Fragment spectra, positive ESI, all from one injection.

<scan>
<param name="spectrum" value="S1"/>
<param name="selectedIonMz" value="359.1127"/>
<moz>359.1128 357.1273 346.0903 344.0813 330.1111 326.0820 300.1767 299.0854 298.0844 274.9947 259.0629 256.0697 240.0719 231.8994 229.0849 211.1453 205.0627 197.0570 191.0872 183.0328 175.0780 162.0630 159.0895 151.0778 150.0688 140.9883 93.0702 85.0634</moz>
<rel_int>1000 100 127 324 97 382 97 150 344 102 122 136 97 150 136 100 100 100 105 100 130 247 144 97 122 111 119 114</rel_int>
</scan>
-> Ion formula probably C19H19O7+. Much of the strong signal is not assigned to this ion. RT 4.1 min.

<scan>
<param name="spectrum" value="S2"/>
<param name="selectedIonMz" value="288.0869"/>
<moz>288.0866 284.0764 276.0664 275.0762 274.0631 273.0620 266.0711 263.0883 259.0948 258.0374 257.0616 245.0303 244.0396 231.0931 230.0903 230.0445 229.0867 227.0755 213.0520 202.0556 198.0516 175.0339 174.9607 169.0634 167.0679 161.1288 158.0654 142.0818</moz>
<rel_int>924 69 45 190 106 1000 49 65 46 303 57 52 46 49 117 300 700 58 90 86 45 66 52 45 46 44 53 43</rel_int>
<ann>"C15H14NO5+ (precursor)" "" "" "" "" "C14H11NO5+•" "" "" "" "" "" "" "" "" "" "C12H8NO4+ loss of C3H6O" "C14H13O3+ loss of CHNO2" "" "" "" "" "" "" "" "" "" "" ""</ann>
</scan>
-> Likely formula C15H13NO5 ([M+H]+, ion C15H14NO5+). Estimated probability 0.85. RT 3.8 min.
Structure candidates for C15H13NO5 [M+H]+, most likely first: Citrusinine II, COc1c(O)cc(O)c2c(=O)c3cccc(O)c3n(C)c12: 0.20; Grandisine III, COc1c(O)ccc2c(=O)c3c(O)cc(O)cc3n(C)c12: 0.05; none of these: 0.75

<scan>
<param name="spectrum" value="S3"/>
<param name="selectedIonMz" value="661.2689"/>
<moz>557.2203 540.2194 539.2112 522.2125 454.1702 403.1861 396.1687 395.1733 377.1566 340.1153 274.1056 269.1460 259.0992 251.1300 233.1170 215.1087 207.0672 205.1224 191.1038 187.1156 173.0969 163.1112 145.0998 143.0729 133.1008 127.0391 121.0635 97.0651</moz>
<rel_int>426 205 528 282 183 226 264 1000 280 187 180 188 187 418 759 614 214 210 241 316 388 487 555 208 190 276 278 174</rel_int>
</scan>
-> The ion is C30H45O16+. A better scan would help confirm this. RT 3.9 min.

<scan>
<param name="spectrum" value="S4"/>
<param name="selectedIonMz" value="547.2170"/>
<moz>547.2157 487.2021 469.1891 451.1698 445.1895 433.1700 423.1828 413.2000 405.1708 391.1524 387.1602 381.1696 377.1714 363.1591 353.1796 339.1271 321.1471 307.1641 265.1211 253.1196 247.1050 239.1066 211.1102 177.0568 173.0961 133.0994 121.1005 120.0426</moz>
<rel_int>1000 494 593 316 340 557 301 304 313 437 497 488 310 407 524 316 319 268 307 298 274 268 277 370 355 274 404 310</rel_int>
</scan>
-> Ion formula probably C28H35O11+. RT 4.0 min.

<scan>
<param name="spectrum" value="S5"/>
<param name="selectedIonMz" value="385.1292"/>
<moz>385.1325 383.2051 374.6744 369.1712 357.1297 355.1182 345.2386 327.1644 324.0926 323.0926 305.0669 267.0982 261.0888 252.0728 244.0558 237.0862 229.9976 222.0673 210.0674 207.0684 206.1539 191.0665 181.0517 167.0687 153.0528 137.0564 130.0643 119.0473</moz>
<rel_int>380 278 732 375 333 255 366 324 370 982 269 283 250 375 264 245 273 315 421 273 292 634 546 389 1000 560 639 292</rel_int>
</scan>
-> The ion is C21H21O7+. A better scan would help confirm this. Much of the strong signal is not assigned to this ion. RT 4.0 min.

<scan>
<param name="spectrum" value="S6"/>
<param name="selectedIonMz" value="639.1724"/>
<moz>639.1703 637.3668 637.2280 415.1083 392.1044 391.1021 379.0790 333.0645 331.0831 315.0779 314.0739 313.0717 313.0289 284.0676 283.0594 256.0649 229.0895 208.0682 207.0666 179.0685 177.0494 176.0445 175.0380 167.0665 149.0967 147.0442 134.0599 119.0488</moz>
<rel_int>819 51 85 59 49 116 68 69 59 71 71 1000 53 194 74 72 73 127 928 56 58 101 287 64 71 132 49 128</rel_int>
<ann>"C32H31O14+ (precursor)" "" "" "" "" "C19H19O9+" "" "" "" "" "" "C17H13O6+" "" "C16H12O5+•" "C16H11O5+" "" "" "" "" "" "" "" "C10H7O3+" "" "C10H13O+" "C9H7O2+" "" "C8H7O+"</ann>
</scan>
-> Ion formula probably C32H31O14+. A better scan would help confirm this. Estimated probability 0.85. RT 3.8 min.
Structure candidates for C32H30O14 [M+H]+, most likely first: COc1cc(C=CC(=O)OC2C(c3c(O)cc4oc(-c5ccc(O)cc5)cc(=O)c4c3O)OC(CO)C(O)C2O)cc(OC)c1O: 0.12; COc1cc(C=CC(=O)Oc2cc3oc(-c4ccc(O)cc4)cc(=O)c3c(O)c2C2OC(CO)C(O)C(O)C2O)cc(OC)c1O: 0.07; none of these: 0.81

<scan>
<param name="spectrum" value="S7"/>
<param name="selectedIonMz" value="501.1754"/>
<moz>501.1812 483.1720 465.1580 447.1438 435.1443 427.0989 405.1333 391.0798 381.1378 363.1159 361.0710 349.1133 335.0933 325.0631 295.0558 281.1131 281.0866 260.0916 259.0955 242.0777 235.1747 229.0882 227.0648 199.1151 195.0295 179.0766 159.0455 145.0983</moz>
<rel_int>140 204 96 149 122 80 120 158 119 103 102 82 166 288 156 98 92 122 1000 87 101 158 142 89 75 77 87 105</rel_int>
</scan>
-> The ion is C26H29O10+. A better scan would help confirm this. RT 4.2 min.

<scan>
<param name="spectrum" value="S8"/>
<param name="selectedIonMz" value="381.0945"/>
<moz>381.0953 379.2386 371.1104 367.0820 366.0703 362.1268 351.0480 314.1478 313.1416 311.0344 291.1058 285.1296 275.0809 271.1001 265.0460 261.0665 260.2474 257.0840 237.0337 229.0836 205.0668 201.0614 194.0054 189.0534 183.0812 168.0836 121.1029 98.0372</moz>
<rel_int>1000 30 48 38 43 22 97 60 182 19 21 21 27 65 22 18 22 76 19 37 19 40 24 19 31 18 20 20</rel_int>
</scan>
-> Ion formula probably C19H18NaO7+. RT 4.2 min.

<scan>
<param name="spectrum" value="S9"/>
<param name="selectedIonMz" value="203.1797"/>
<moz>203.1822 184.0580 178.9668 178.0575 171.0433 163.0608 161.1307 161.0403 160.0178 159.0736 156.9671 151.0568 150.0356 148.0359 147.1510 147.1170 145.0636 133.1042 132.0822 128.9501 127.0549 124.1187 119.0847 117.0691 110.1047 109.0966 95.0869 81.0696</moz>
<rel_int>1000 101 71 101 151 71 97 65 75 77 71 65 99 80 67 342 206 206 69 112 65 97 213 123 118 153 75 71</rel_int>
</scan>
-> Precursor loses C4H8 to 147.1170. Low-mass fragments fit 147.1170 C11H15+, 81.0696 C6H9+. RT 4.1 min.

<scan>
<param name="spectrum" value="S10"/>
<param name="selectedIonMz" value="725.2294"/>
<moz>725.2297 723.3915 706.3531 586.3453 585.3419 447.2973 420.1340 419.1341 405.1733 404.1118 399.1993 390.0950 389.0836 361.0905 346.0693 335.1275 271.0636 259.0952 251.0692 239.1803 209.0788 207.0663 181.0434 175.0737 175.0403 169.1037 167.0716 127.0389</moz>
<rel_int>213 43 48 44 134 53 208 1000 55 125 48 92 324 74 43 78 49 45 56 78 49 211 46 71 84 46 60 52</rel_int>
<ann>"C33H41O18+ (precursor)" "" "" "" "" "" "" "C21H23O9+" "" "C20H20O9+•" "" "" "" "C18H17O8+" "" "C21H19O4+" "" "" "C16H11O3+" "C18H23+" "" "" "" "" "" "" "" "C6H7O3+"</ann>
</scan>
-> [M+H]+ of C33H40O18; a weak lead is Natsudaidain 3-(4-O-3-hydroxy-3-methylglutaroylglucoside), COc1ccc(-c2oc3c(OC)c(OC)c(OC)c(OC)c3c(=O)c2OC2OC(CO)C(OC(=O)CC(C)(O)CC(=O)O)C(O)C2O)cc1OC or something close to it. Class: Flavonoids. A better scan would help confirm this. Estimated probability 0.52. RT 4.1 min.
Structure candidates for C33H40O18 [M+H]+, most likely first: Natsudaidain 3-(4-O-3-hydroxy-3-methylglutaroylglucoside), COc1ccc(-c2oc3c(OC)c(OC)c(OC)c(OC)c3c(=O)c2OC2OC(CO)C(OC(=O)CC(C)(O)CC(=O)O)C(O)C2O)cc1OC: 0.38; COc1ccc(-c2oc3c(OC)c(OC)c(OC)c(OC)c3c(=O)c2OC2OC(COC(=O)CC(C)(O)CC(=O)O)C(O)C(O)C2O)cc1OC: 0.32; none of these: 0.30

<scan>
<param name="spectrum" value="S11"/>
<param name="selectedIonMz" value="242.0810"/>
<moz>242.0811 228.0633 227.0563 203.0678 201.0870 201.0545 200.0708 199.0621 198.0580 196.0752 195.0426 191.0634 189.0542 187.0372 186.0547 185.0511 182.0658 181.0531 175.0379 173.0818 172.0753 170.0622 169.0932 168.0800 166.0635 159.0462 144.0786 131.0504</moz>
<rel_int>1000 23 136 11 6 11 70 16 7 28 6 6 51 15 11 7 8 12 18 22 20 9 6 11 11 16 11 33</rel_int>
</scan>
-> The ion is C14H12NO3+. A better scan would help confirm this. RT 4.2 min.

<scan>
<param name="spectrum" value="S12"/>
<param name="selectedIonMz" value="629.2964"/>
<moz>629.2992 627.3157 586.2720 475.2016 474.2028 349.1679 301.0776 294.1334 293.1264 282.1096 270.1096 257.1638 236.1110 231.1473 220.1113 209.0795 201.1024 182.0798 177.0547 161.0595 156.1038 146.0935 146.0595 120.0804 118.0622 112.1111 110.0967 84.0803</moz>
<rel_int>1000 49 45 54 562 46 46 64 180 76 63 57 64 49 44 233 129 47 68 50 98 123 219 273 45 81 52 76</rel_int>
<ann>"C35H41N4O7+ (precursor)" "" "" "" "C27H28N3O5+ loss of C8H13NO2" "" "C10H13N4O7+" "C15H20NO5+" "C15H19NO5+•" "" "" "C16H21N2O+" "" "" "C16H14N+" "C9H11N3O3+•" "C12H13N2O+" "" "C10H9O3+" "C10H9O2+" "" "" "C9H8NO+" "C8H10N+" "" "C7H14N+" "C7H12N+" "C5H10N+"</ann>
</scan>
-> Ion formula probably C35H41N4O7+. Estimated probability 0.71. RT 4.2 min.

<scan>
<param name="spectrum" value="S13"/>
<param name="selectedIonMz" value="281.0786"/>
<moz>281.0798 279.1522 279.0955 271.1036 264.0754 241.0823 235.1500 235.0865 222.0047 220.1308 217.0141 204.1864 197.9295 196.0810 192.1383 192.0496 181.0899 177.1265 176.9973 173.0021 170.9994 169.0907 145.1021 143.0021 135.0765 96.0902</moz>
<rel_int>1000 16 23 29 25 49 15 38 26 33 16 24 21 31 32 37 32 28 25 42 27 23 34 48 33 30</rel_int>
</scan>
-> Ion formula probably C15H14NaO4+. A better scan would help confirm this. RT 4.1 min.

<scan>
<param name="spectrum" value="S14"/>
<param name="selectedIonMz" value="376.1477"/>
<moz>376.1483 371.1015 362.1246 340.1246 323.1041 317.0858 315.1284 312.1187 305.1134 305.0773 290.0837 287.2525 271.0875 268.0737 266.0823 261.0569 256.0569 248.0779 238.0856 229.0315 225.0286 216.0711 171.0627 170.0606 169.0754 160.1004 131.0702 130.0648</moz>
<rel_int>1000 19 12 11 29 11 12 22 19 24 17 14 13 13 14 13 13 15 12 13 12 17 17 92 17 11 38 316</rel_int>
<ann>"C22H22N3OS+ (precursor)" "" "" "" "" "" "" "" "" "" "" "" "C18H11N2O+ loss of C4H11NS" "" "" "" "" "" "" "" "" "" "" "C11H8NO+" "C11H9N2+" "" "" "C9H8N+"</ann>
</scan>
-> Ion formula probably C22H22N3OS+. Estimated probability 0.58. RT 4.0 min.

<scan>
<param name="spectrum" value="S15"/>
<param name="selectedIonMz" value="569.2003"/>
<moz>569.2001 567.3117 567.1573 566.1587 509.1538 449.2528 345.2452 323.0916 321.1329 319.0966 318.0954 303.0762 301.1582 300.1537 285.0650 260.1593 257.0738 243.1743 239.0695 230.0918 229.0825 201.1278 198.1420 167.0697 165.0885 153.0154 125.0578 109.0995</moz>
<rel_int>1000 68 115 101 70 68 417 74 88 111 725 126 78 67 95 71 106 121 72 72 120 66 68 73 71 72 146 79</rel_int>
<ann>"C28H34NaO11+ (precursor)" "" "" "" "" "" "" "C19H15O5+" "C17H21O6+" "" "C13H18O9+•" "" "C22H21O+" "" "" "" "" "C17H23O+" "C15H11O3+" "" "C12H14NaO3+" "C14H17O+" "" "C9H11O3+" "C8H14NaO2+" "C5H6NaO4+" "C5H10NaO2+" ""</ann>
</scan>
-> Likely formula C28H34O11 ([M+Na]+, ion C28H34NaO11+). This ion alone may not settle the call. Estimated probability 0.78. RT 4.0 min.

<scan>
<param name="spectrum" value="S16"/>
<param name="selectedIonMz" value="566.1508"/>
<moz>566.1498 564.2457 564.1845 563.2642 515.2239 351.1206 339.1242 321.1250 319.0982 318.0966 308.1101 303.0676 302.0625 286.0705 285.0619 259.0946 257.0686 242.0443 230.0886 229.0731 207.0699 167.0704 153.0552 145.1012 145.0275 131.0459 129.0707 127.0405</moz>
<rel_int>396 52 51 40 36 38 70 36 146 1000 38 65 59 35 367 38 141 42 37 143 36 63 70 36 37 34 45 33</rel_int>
<ann>"C25H28NO14+ (precursor)" "" "" "" "" "" "" "" "" "C16H16NO6+" "" "" "" "" "C15H11NO5+•" "" "C14H11NO4+•" "C13H8NO4+" "" "C13H11NO3+•" "" "C9H11O3+" "C8H9O3+" "" "" "" "C10H9+" ""</ann>
</scan>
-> Ion formula probably C25H28NO14+. Estimated probability 0.73. RT 3.9 min.

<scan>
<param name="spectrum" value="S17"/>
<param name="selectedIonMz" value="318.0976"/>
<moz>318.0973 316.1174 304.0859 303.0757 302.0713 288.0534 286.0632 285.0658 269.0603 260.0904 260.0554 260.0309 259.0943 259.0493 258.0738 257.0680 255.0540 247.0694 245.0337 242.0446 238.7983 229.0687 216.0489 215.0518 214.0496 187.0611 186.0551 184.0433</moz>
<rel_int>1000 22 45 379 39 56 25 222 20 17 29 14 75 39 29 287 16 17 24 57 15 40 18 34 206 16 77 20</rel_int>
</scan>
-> The ion is C16H16NO6+. A better scan would help confirm this. RT 3.8 min.

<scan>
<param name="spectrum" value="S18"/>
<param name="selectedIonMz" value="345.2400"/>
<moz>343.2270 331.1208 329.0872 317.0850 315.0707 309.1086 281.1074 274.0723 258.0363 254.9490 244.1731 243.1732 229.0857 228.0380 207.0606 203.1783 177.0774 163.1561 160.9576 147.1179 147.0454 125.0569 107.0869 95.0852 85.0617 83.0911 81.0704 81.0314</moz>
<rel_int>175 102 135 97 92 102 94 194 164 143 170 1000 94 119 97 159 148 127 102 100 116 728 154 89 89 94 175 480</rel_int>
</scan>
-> Ion formula probably C20H34NaO3+. RT 3.8 min.

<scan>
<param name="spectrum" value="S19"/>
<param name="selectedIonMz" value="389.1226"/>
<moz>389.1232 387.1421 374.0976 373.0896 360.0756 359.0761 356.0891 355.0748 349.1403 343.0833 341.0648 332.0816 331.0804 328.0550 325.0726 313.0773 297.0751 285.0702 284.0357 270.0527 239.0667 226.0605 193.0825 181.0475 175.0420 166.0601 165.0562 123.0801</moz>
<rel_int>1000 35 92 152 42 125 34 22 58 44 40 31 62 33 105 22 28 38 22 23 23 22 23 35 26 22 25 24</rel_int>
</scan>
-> The ion is C20H21O8+. A better scan would help confirm this. RT 4.2 min.

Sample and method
Sample origin: Citrus sinensis
Mass spectrometer: maXis 4G
Preparation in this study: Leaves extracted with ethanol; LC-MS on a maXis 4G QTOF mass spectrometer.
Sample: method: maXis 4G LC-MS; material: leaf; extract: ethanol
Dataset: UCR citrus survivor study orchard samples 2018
